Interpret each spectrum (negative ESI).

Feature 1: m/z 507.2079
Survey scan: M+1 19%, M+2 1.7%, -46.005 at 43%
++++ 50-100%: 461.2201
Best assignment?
Ion formula probably C22H35O13-. This scan alone may not settle the call. Much of the strong signal is not assigned to this ion. Elutes at 2607 s. Collision energy 35.

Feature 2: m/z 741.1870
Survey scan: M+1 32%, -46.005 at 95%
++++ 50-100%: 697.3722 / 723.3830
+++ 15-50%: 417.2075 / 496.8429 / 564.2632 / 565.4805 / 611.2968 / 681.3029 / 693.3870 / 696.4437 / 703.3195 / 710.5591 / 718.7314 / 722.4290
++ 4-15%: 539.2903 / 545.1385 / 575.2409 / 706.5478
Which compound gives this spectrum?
Ion formula probably C32H37O20-. Much of the strong signal is not assigned to this ion. Elutes at 2645 s. Collision energy 35.

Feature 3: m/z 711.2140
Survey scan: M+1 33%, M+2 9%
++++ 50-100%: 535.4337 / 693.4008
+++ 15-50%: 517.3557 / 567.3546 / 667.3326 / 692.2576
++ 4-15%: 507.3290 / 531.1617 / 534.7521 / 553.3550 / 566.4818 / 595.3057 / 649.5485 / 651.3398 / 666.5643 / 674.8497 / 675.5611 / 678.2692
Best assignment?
Ion formula probably C32H39O18-. Much of the strong signal is not assigned to this ion. Elutes at 2669 s. Collision energy 35.

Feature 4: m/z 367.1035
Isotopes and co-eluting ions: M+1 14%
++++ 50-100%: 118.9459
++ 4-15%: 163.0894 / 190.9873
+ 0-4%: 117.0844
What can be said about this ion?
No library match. Tentative formulas, best first: C20H22Cl2FO- 0.26. Elutes at 2586 s. Collision energy 35.

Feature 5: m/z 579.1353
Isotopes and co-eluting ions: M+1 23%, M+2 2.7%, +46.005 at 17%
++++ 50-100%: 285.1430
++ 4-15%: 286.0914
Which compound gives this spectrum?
Composition C26H27O15-; not identified further. This scan alone may not settle the call. Much of the strong signal is not assigned to this ion. Elutes at 2675 s. Collision energy 35.

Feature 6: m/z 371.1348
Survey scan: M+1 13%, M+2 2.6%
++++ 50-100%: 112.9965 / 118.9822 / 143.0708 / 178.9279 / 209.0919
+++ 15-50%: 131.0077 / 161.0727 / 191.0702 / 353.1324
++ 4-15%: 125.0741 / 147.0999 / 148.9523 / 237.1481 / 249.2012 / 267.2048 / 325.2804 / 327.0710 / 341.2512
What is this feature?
Ion formula probably C17H23O9-. This scan alone may not settle the call. Much of the strong signal is not assigned to this ion. Elutes at 2590 s. Collision energy 35.

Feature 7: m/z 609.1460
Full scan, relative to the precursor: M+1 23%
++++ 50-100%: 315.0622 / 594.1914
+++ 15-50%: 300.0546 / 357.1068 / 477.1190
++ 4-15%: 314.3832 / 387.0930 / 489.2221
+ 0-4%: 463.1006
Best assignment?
Ion formula probably C27H29O16-. This scan alone may not settle the call. Much of the strong signal is not assigned to this ion. Elutes at 2680 s. Collision energy 35.

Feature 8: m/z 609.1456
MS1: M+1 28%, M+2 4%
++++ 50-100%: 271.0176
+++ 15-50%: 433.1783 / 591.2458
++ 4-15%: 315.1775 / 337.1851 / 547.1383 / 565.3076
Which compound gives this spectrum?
Composition C27H29O16-; not identified further. This scan alone may not settle the call. Elutes at 2641 s. Collision energy 35.

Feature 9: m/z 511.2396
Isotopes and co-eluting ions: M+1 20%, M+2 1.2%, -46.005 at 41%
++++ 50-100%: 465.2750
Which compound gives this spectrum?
Ion formula probably C22H39O13-. Another ion of the same compound would help confirm this. Much of the strong signal is not assigned to this ion. Elutes at 2595 s. Collision energy 35.

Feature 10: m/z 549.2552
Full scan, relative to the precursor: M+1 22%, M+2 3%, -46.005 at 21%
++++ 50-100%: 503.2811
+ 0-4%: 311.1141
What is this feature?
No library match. Tentative formulas, best first: C33H36F3N2S- 0.45. Elutes at 2614 s. Collision energy 35.

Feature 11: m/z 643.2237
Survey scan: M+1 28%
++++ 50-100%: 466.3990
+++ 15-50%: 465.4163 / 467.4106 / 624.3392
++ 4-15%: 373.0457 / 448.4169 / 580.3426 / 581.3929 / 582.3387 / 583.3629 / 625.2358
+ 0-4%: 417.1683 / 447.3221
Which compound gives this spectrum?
Ion formula probably C29H39O16-. This scan alone may not settle the call. Much of the strong signal is not assigned to this ion. Elutes at 2629 s. Collision energy 35.

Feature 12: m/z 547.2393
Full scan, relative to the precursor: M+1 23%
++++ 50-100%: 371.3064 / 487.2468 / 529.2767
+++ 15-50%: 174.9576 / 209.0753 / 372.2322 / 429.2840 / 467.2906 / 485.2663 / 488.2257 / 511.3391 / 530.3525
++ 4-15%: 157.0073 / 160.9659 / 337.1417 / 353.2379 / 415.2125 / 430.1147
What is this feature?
Ion formula probably C25H39O13-. This scan alone may not settle the call. Much of the strong signal is not assigned to this ion. Elutes at 2601 s. Collision energy 35.

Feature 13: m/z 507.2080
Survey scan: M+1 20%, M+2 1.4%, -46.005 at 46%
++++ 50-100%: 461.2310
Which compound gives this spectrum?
Ion formula probably C22H35O13-. This scan alone may not settle the call. Much of the strong signal is not assigned to this ion. Elutes at 2609 s. Collision energy 35.

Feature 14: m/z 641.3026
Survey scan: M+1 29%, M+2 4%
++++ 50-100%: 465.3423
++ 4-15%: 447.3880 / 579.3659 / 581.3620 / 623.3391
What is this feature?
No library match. Tentative formulas, best first: C28H49O16- 0.72. Elutes at 2622 s. Collision energy 35.

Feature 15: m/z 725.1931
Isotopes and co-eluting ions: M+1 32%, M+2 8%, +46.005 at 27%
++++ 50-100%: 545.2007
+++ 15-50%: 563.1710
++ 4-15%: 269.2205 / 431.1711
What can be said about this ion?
Composition C32H37O19-; not identified further. This scan alone may not settle the call. Elutes at 2600 s. Collision energy 35.
Fragment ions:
- m/z 431.1711 C23H27O8-
- m/z 545.2007 C28H33O11-

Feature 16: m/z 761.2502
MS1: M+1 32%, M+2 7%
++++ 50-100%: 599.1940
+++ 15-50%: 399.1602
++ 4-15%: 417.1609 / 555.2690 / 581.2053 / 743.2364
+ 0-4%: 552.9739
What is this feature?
Composition C33H45O20-; not identified further. This scan alone may not settle the call. Elutes at 2617 s. Collision energy 35.

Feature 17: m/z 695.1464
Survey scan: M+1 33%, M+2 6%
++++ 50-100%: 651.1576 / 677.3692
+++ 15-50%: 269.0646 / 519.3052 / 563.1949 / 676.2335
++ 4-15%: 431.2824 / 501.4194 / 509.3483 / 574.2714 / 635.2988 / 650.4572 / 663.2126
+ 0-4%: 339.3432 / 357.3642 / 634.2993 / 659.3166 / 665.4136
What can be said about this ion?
Ion formula probably C30H31O19-. Much of the strong signal is not assigned to this ion. Elutes at 2692 s. Collision energy 35.

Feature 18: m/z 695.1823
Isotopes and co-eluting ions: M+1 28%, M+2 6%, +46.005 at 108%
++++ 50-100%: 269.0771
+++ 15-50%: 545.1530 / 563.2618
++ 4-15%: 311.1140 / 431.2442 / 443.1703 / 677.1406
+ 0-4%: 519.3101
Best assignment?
Ion formula probably C31H35O18-. Another ion of the same compound would help confirm this. Much of the strong signal is not assigned to this ion. Elutes at 2643 s. Collision energy 35.

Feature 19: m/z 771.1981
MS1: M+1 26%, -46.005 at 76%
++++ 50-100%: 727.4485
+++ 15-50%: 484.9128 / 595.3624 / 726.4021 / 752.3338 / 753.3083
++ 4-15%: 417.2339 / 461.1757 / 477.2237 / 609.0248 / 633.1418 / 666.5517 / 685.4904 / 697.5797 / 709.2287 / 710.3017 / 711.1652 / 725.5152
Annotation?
Ion formula probably C33H39O21-. This scan alone may not settle the call. Much of the strong signal is not assigned to this ion. Elutes at 2691 s. Collision energy 35.

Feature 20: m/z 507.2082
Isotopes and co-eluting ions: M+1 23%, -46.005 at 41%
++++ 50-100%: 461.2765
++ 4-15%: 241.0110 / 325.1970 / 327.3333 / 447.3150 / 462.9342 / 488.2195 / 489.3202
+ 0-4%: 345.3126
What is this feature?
Ion formula probably C22H35O13-. This scan alone may not settle the call. Much of the strong signal is not assigned to this ion. Elutes at 2633 s. Collision energy 35.

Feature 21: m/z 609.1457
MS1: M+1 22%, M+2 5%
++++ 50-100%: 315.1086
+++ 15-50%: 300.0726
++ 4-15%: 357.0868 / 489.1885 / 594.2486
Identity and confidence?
Composition C27H29O16-; not identified further. This scan alone may not settle the call. Elutes at 2612 s. Collision energy 35.
Fragment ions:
- m/z 315.1086 C14H19O8-

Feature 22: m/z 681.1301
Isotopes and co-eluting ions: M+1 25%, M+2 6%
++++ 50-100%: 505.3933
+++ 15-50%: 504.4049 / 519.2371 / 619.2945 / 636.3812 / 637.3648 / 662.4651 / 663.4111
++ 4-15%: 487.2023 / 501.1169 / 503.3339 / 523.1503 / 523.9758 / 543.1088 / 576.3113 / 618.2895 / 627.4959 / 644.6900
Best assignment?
Ion formula probably C29H29O19-. Much of the strong signal is not assigned to this ion. Elutes at 2604 s. Collision energy 35.

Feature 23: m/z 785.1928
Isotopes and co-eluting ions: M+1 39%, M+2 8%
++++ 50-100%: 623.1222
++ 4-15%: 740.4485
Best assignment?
Ion formula probably C37H37O19-. Elutes at 2697 s. Collision energy 35.
Fragment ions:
- m/z 623.1222 C34H23O12-

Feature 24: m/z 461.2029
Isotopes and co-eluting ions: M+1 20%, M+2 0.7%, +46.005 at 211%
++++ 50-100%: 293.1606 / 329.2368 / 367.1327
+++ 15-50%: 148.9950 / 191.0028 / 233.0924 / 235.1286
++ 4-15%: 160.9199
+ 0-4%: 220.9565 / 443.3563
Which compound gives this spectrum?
Ion formula probably C21H33O11-. Another ion of the same compound would help confirm this. Much of the strong signal is not assigned to this ion. Elutes at 2593 s. Collision energy 35.

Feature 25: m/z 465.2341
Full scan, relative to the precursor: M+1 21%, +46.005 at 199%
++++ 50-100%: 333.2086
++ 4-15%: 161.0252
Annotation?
Ion formula probably C21H37O11-. This scan alone may not settle the call. Elutes at 2597 s. Collision energy 35.
Fragment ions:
- m/z 161.0252 C9H5O3-
- m/z 333.2086 C20H29O4-

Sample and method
Listed for the study as a whole: Petroselinum crispum, blank sample
Mass spectrometer: LTQ-FT (Thermo Fisher Scientific)
This injection: tissue: shoot; organism: Petroselinum crispum; treatment: greenhouse grown; cultivar: Paramount
Dataset: LC-MS analysis of parsley
